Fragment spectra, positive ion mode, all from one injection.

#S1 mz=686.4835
* 97.095,13
* 189.091,15 C12H13O2+
* 233.077,39
* 237.226,15
* 251.090,100 C13H15O5+
* 269.101,80 C13H17O6+
* 279.158,19 C16H23O4+
* 308.152,21
* 325.162,29 C17H25O6+
* 684.608,19
ID: Tentative composition C37H68NO10+. Another ion of the same compound would help confirm this. Observed at 612 s.

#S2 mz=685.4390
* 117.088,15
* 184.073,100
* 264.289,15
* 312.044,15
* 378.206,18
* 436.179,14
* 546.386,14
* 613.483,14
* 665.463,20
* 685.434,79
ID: Formula: undetermined. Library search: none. Observed at 544 s.

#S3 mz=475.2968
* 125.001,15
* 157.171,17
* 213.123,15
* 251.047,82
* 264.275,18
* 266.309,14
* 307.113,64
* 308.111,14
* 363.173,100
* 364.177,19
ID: Tentative composition C28H44O4P+. Some main peaks are unassigned, so the spectrum may be mixed. Observed at 495 s.

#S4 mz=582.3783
* 98.980,23
* 127.109,11
* 155.010,11 C3H8O5P+
* 173.018,26
* 234.152,16
* 264.268,16 C18H34N+
* 397.368,100 C25H49O3+
* 398.371,45
* 410.363,18 C25H48NO3+
* 439.380,11 C27H51O4+
ID: Likely the lipid LPS 22:0 (C28H56NO9P, [M+H]+). Observed at 527 s.

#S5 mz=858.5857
* 184.073,100
* 185.076,20
* 282.699,18
* 283.018,62
* 292.295,20
* 601.527,22
* 603.540,26
* 675.505,23
* 799.511,40 C43H76O11P+
* 858.578,24 precursor
ID: Tentative composition C46H85NO11P+. Observed at 515 s.

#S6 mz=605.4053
* 161.058,12 C8H10NaO2+
* 179.073,19
* 197.080,10 C10H13O4+
* 207.065,13 C11H11O4+
* 225.073,56
* 226.081,12
* 433.267,14
* 493.280,26
* 545.381,22
* 605.403,100 precursor
ID: Likely formula C33H58O8 ([M+Na]+, ion C33H58NaO8+). This scan alone may not settle the call. Observed at 616 s.

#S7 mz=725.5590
* 86.093,20
* 146.979,29
* 184.073,100
* 185.077,28
* 542.490,44 C36H64NO2+
* 543.493,18
* 544.507,35 C36H66NO2+
* 666.485,27 C38H69NO6P+
* 668.501,43 C38H71NO6P+
* 725.565,26
ID: Tentative composition C41H78N2O6P+. Observed at 512 s.

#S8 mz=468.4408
* 102.088,22
* 123.112,14
* 140.067,16
* 184.069,11
* 311.294,64 C20H39O2+
* 329.323,12
* 368.351,100 C23H46NO2+
* 369.361,17
* 370.356,16
* 468.445,23 precursor
ID: Tentative composition C29H58NO3+. Observed at 502 s.

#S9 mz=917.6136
* 415.175,67 C23H27O7+
* 416.182,28
* 471.240,85 C27H35O7+
* 527.302,100 C31H43O7+
* 563.229,29 C32H35O9+
* 581.237,47 C32H37O10+
* 619.287,32 C36H43O9+
* 637.298,35 C36H45O10+
* 693.358,20 C40H53O10+
* 731.413,31 C44H59O9+
ID: [M+H]+ of C56H84O10; best candidate, uncertain: CC(C)(C)c1cc(CCC(=O)OCC(CO)(COC(=O)CCc2cc(C(C)(C)C)c(O)c(C(C)(C)C)c2)COC(=O)CCc2cc(C(C)(C)C)c(O)c(C(C)(C)C)c2)cc(C(C)(C)C)c1O. This scan alone may not settle the call. Observed at 606 s.
Chance of each structure for C56H84O10 [M+H]+: CC(C)(C)c1cc(CCC(=O)OCC(CO)(COC(=O)CCc2cc(C(C)(C)C)c(O)c(C(C)(C)C)c2)COC(=O)CCc2cc(C(C)(C)C)c(O)c(C(C)(C)C)c2)cc(C(C)(C)C)c1O 65%; none of these 35%

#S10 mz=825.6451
* 125.005,7
* 184.073,100
* 185.079,8 C9H13O4+
* 305.982,11
* 630.625,7
* 639.489,11
* 640.501,9 C37H71NO5P+
* 641.516,11 C33H74N2O7P+
* 763.494,9
* 764.490,6
ID: Likely formula C47H86NO7P ([M+NH4]+, ion C47H90N2O7P+). Observed at 568 s.

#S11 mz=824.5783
* 184.073,100
* 185.077,13
* 384.396,5
* 551.500,6 C35H67O4+
* 563.510,9 C33H72O4P+
* 639.497,6
* 763.489,6
* 765.508,9 C43H74O9P+
* 810.673,5
* 824.585,13 precursor
ID: Likely formula C46H82NO9P ([M+H]+, ion C46H83NO9P+). Class: Glycerophospholipids. Observed at 526 s.

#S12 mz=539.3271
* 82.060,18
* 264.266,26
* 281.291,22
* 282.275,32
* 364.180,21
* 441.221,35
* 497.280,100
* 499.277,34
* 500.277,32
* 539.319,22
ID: Tentative composition C31H49NaO4P+. Another ion of the same compound would help confirm this. Some main peaks are unassigned, so the spectrum may be mixed. Observed at 623 s.

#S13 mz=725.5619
* 184.073,100
* 185.075,24
* 275.199,12 C18H27O2+
* 542.491,12 C36H64NO2+
* 545.454,18
* 584.477,12 C34H67NO4P+
* 666.476,14
* 669.448,16
* 685.443,11
* 725.561,13 precursor
ID: Tentatively the lipid SM 36:3;O3 (C41H79N2O7P, [M+H-H2O]+). Observed at 555 s.

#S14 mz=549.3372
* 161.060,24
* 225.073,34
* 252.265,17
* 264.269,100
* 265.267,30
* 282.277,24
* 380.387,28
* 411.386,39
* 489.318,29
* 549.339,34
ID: Tentative composition C29H50NaO8+. Another ion of the same compound would help confirm this. Some main peaks are unassigned, so the spectrum may be mixed. Observed at 563 s.

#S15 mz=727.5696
* 146.978,9
* 184.073,100
* 185.072,9
* 542.490,17 C36H64NO2+
* 544.514,9
* 666.479,24
* 667.484,9
* 668.499,13 C38H71NO6P+
* 725.558,10
* 727.567,10 precursor
ID: Tentatively the lipid SM 36:3;O2 (C41H79N2O6P, [M+H]+). This scan alone may not settle the call. Observed at 508 s.

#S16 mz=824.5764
* 184.073,100
* 264.266,13 C18H34N+
* 305.983,10
* 639.495,27
* 640.505,9
* 641.507,11
* 763.479,15
* 764.489,14
* 765.495,13
* 824.569,13 precursor
ID: Likely formula C46H82NO9P ([M+H]+, ion C46H83NO9P+). Class: Glycerophospholipids. Observed at 565 s.

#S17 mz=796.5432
* 184.074,100
* 264.278,23
* 613.484,21
* 614.504,21
* 615.493,21
* 655.560,22
* 737.476,40 C41H70O9P+
* 738.474,25 C40H69NO9P+
* 739.484,60 C41H72O9P+
* 796.544,36 precursor
ID: Tentative composition C44H79NO9P+. This scan alone may not settle the call. Observed at 478 s.

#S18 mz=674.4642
* 219.173,22 C15H23O+ (piece *Cc1cc(C(C)(C)C)c(O)c(C(C)(C)C)c1)
* 267.123,100 C14H19O5+
* 268.127,24
* 323.186,84 C18H27O5+
* 324.191,30
* 415.175,45
* 433.186,32 C23H29O8+
* 471.238,27
* 489.254,16
* 527.298,33
ID: Likely CC(C)(C)c1cc(CCC(=O)OCC(CO)(CO)COC(=O)CCc2cc(C(C)(C)C)c(O)c(C(C)(C)C)c2)cc(C(C)(C)C)c1O (C39H60O8, [M+NH4]+). Observed at 510 s.
Chance of each structure for C39H60O8 [M+NH4]+: CC(C)(C)c1cc(CCC(=O)OCC(CO)(CO)COC(=O)CCc2cc(C(C)(C)C)c(O)c(C(C)(C)C)c2)cc(C(C)(C)C)c1O 76%; none of these 24%

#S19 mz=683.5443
* 95.086,10 C7H11+
* 133.102,9 C10H13+
* 184.074,13
* 226.033,9
* 248.126,10
* 353.265,100
* 353.308,16
* 354.271,35
* 355.269,14
* 545.526,10
ID: Ion formula C38H76NaO8+; adduct and structure open. This scan alone may not settle the call. Observed at 505 s.

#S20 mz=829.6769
* 104.109,15
* 124.998,11 C4HN2O3+
* 184.074,100
* 185.075,12
* 252.270,16
* 343.224,14
* 443.868,11
* 554.364,14
* 618.619,13 C41H80NO2+
* 768.516,11
ID: Tentatively the lipid SM 42:2;O3 (C47H93N2O7P, [M+H]+). Observed at 425 s.

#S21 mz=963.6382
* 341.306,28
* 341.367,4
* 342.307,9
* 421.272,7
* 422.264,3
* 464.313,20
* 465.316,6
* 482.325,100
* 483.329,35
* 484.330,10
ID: Tentative composition C46H97N2O14P2+. Class: Glycerophospholipids. Observed at 440 s.

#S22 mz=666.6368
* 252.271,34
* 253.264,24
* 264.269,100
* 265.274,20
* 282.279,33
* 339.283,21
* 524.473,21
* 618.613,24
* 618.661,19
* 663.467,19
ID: Tentatively the lipid Cer 42:1;O3 (C42H83NO4, [M+H]+). Some main peaks are unassigned, so the spectrum may be mixed. Observed at 612 s.

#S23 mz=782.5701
* 86.095,11
* 146.981,9
* 175.096,6 C8H15O4+
* 184.073,100
* 319.184,6
* 600.499,12 C38H66NO4+
* 721.475,8
* 723.488,10 C41H72O8P+
* 724.496,6
* 780.566,8
ID: Likely formula C44H80NO8P ([M+H]+, ion C44H81NO8P+). Observed at 447 s.

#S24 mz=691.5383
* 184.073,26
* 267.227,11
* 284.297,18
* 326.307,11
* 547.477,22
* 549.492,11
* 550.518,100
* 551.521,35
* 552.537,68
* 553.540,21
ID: Mass differences fit C2H8NO4P to 550.518. Formula: undetermined. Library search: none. Observed at 498 s.

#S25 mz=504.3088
* 120.965,21
* 176.993,11
* 195.003,12
* 341.305,35 C21H41O3+
* 342.306,16
* 381.298,12
* 461.266,100 C21H43NaO7P+
* 462.268,34
* 463.271,14
* 504.309,10 precursor
ID: Likely the lipid LPE 18:0 (C23H48NO7P, [M+Na]+). This scan alone may not settle the call. Observed at 441 s.

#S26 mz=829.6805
* 130.080,8
* 135.003,7
* 184.073,100
* 185.077,12
* 252.269,13 C17H34N+
* 264.269,13 C18H34N+
* 350.231,7 C20H32NO4+
* 630.614,9 C42H80NO2+
* 689.651,10
* 829.678,7 precursor
ID: Tentative composition C47H94N2O7P+. Observed at 461 s.

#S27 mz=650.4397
* 184.073,100
* 184.974,11
* 186.060,9
* 264.268,16 C18H34N+
* 265.268,9
* 286.243,10
* 296.236,10
* 342.307,10
* 352.253,10
* 492.066,9
ID: Likely the lipid PC 25:1;O (C33H64NO9P, [M+H]+). Observed at 472 s.

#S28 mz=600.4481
* 119.052,13
* 151.072,20
* 179.069,26 C10H11O3+
* 197.077,17
* 207.063,26 C11H11O4+
* 225.076,100 C11H13O5+
* 226.080,20
* 264.268,18 C18H34N+
* 281.136,16 C15H21O5+
* 598.448,18
ID: Likely formula C33H58O8 ([M+NH4]+, ion C33H62NO8+). This scan alone may not settle the call. Observed at 615 s.

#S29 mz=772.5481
* 86.095,12 C5H12N+
* 126.054,5 C6H8NO2+
* 184.074,100
* 185.074,19
* 264.268,14 C18H34N+
* 267.264,5
* 317.999,5
* 321.336,5
* 630.565,7 C37H76NO6+
* 755.626,5
ID: Tentatively the lipid PC 34:3;O (C42H78NO9P, [M+H]+). Observed at 457 s.

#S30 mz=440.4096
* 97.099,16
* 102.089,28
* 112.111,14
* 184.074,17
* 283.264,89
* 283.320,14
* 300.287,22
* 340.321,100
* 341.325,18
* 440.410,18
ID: Ion formula C27H54NO3+; adduct and structure open. This scan alone may not settle the call. Observed at 458 s.

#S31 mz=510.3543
* 85.099,10
* 93.069,13 C7H9+
* 124.015,11 C2H7NO3P+
* 159.131,10
* 161.098,11
* 184.068,16
* 319.276,10
* 321.254,11 C17H38O3P+
* 338.338,17 C22H44NO+
* 369.335,100 C23H45O3+
ID: Tentative composition C25H53NO7P+. Class: Glycerophospholipids. Observed at 476 s.

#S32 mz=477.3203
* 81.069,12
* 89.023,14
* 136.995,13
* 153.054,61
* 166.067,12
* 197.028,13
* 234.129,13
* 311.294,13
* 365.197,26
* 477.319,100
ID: Tentative composition C28H45O6+. Observed at 577 s.

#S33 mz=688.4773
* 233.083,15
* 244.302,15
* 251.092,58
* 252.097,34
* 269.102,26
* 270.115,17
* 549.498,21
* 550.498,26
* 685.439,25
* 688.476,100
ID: Formula: undetermined. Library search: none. Observed at 617 s.

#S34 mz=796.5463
* 86.094,13
* 124.998,12
* 146.980,16 C2H5NaO4P+
* 184.073,100
* 613.481,68
* 614.485,28
* 737.471,67 C39H71NaO9P+
* 738.476,28
* 740.483,16 C38H72NNaO9P+
* 796.549,36 precursor
ID: Tentative composition C42H80NNaO9P+. Class: Glycerophospholipids. Observed at 506 s.

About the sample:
Study organism: Homo sapiens
Instrument: maXis
Preparation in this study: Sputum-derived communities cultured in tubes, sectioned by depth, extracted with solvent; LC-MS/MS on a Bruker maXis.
Treatment: tobramycin
Material: sputum culture section
Dataset: 3D WinCF Tubes
